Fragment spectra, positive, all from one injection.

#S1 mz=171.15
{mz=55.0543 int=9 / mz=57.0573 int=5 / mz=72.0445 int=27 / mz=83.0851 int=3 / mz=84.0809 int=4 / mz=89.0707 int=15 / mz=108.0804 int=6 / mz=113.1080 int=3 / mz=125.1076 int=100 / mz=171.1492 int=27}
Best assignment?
Small ions: 125.1076 C7H13N2+, 89.0707 C3H9N2O+, 72.0445 C3H6NO+, 55.0543 C4H7+. Observed at 910 s.

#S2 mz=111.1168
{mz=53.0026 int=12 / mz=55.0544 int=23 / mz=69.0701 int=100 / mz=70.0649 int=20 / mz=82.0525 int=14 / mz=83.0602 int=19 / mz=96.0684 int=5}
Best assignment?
Small ions: 69.0701 C5H9+, 55.0544 C4H7+. Observed at 913 s.

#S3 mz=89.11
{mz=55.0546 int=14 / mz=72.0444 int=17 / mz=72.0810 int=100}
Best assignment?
No annotation. Observed at 911 s.

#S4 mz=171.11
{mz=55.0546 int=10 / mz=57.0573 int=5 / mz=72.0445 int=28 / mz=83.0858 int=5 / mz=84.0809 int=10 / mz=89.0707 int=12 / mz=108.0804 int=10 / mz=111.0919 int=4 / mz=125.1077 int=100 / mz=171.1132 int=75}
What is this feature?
Small ions: 89.0707 C3H9N2O+. Observed at 908 s.

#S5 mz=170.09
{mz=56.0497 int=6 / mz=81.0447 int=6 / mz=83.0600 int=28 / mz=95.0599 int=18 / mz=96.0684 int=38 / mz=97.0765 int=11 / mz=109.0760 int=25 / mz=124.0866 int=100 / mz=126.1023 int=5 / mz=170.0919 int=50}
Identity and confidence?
Small ions: 95.0599 C5H7N2+, 56.0497 C3H6N+. Observed at 925 s.

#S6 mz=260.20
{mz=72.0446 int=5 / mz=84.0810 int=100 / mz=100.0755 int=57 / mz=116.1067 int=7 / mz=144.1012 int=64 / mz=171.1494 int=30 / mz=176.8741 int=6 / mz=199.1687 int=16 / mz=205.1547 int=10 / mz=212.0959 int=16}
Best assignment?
Small ions: 116.1067 C6H14NO+, 100.0755 C5H10NO+, 84.0810 C5H10N+, 72.0446 C3H6NO+. Observed at 906 s.

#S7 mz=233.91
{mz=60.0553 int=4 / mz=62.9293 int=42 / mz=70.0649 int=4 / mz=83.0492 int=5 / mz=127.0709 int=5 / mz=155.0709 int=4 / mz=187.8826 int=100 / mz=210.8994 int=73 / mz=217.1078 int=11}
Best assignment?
Reads as inorganic or metal-containing ion. Observed at 910 s.

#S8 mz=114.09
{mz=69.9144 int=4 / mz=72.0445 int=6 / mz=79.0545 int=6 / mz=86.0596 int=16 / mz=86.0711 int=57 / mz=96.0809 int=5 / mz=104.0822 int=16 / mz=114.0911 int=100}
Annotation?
Small ions: 96.0809 C6H10N+, 86.0711 C3H8N3+, 86.0596 C4H8NO+, 72.0445 C3H6NO+. Observed at 913 s.

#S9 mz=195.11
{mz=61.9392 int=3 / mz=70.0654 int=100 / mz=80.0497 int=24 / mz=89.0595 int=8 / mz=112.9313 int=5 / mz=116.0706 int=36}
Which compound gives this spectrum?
Small ions: 116.0706 C5H10NO2+, 89.0595 C4H9O2+, 70.0654 C4H8N+. Observed at 928 s.

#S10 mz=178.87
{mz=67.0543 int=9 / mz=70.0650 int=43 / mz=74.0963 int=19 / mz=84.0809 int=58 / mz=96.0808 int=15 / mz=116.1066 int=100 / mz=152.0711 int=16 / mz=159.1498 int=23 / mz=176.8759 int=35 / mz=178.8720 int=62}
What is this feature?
Not annotated. Observed at 931 s.

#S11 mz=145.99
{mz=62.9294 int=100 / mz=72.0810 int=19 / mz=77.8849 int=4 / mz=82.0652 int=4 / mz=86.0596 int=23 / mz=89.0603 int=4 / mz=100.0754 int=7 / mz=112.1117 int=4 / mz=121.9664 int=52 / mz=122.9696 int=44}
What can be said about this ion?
Reads as inorganic or metal-containing ion. This scan alone may not settle the call. Observed at 915 s.

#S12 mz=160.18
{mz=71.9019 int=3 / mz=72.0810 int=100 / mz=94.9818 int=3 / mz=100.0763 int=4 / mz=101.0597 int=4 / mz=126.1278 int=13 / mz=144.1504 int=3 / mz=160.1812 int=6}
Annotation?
Small ions: 72.0810 C4H10N+. Observed at 906 s.

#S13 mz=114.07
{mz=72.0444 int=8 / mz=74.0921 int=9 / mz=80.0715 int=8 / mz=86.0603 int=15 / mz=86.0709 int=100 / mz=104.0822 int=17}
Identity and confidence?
No confident match or formula. Observed at 907 s.

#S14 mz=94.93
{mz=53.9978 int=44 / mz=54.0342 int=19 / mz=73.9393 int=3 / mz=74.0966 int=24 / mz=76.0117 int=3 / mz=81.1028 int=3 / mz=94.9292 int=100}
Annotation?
No annotation. Observed at 921 s.

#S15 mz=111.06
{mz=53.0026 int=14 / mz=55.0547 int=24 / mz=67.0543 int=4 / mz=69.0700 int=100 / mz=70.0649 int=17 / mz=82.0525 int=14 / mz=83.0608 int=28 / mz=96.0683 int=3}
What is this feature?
Unassigned. Observed at 912 s.

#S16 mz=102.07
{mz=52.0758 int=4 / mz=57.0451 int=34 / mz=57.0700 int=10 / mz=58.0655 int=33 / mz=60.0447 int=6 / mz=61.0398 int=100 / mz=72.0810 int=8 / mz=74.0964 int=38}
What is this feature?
No annotation. Observed at 917 s.

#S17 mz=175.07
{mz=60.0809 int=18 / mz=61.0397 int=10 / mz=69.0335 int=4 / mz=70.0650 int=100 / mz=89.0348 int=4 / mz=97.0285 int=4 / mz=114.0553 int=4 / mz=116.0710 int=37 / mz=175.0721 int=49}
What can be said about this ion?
Small ions: 116.0710 C5H10NO2+, 70.0650 C4H8N+, 60.0809 C3H10N+. Observed at 916 s.

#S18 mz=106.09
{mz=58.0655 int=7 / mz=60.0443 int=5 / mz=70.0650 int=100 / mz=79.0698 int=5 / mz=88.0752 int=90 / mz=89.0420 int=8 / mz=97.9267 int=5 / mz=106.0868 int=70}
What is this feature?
Not annotated. Observed at 917 s.

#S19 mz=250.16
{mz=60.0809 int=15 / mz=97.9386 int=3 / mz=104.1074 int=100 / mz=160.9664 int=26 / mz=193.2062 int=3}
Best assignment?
Small ions: 104.1074 C5H14NO+, 60.0809 C3H10N+. Observed at 923 s.

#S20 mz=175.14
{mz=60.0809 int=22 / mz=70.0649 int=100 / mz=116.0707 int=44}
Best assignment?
Not annotated. Observed at 927 s.

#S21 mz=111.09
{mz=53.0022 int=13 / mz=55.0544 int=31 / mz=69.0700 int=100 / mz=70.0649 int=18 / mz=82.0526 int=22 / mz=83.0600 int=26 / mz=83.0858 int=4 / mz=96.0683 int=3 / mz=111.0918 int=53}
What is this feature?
Small ions: 83.0600 C4H7N2+, 70.0649 C4H8N+, 69.0700 C5H9+, 55.0544 C4H7+. Observed at 911 s.

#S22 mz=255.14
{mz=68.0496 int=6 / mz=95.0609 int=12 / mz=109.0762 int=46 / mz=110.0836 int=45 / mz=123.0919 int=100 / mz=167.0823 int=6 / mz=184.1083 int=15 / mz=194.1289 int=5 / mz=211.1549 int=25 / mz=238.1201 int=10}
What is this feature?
Unassigned. Observed at 906 s.

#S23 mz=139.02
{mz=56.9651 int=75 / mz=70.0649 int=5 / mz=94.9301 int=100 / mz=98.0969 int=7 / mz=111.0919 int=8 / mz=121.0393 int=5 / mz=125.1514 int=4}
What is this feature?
Reads as inorganic or metal-containing ion. This scan alone may not settle the call. Observed at 919 s.

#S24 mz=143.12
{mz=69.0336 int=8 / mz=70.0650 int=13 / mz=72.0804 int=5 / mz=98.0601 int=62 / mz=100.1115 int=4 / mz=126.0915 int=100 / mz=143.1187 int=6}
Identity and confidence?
Small ions: 126.0915 C7H12NO+, 69.0336 C4H5O+. Observed at 925 s.

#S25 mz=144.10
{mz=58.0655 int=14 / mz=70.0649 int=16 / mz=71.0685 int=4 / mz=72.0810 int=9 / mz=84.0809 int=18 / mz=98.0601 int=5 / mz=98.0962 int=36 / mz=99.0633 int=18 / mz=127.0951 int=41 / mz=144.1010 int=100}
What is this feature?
Small ions: 98.0962 C6H12N+, 98.0601 C5H8NO+, 72.0810 C4H10N+, 70.0649 C4H8N+. Observed at 930 s.

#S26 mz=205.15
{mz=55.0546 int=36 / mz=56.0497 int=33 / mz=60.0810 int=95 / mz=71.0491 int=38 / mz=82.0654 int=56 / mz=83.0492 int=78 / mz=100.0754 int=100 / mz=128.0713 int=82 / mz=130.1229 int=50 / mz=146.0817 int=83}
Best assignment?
Small ions: 130.1229 C7H16NO+, 60.0810 C3H10N+, 56.0497 C3H6N+. Observed at 920 s.

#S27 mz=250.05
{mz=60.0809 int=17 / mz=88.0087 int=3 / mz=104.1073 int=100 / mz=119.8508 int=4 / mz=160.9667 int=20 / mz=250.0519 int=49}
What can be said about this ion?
Small ions: 60.0809 C3H10N+. Observed at 921 s.

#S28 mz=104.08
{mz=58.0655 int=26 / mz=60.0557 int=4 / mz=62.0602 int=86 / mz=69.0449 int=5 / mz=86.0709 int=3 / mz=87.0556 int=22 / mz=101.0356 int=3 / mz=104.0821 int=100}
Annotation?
Unassigned. Observed at 909 s.

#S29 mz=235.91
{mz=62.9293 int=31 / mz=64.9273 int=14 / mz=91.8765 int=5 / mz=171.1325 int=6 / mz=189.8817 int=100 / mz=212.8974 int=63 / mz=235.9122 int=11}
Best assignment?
Reads as inorganic or metal-containing ion. Observed at 910 s.

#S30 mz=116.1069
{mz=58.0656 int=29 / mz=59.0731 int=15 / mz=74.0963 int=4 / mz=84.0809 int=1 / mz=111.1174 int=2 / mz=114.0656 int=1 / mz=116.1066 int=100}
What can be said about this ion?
Small ions: 74.0963 C4H12N+, 58.0656 C3H8N+. Observed at 911 s.

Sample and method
Organism or sample type: Homo sapiens
MS platform: Q Exactive
Sample: clinical group: resistant hypertension patients; smoking: ExSmoker; material: urine; method: pHILIC, Q Exactive, positive mode MS/MS; extract: chloroform/methanol/water (1:3:1)
Data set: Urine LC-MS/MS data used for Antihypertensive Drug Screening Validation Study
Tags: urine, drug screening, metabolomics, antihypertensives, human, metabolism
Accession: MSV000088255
